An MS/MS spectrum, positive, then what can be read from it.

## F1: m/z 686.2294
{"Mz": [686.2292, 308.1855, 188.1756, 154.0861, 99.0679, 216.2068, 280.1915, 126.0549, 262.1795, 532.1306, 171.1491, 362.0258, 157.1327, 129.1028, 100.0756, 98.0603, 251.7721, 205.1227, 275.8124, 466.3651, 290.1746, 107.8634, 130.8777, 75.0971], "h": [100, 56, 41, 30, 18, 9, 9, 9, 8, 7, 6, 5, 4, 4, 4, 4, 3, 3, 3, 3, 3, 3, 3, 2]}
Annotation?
Fragments with one fitting formula: 129.1028 C6H13N2O+, 126.0549 C6H8NO2+, 98.0603 C5H8NO+. Candidate ion formulas, none certain: C22H44N3O19S+ (91% of fragment height). It comes off at 3.6 min.

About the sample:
Source: Tunicata
Mass spectrometer: 6545 Q-TOF LC/MS
Preparation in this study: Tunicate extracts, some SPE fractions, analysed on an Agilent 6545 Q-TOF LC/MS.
Method: Agilent 6545 Q-TOF LC/MS
Material: tunicate
Project: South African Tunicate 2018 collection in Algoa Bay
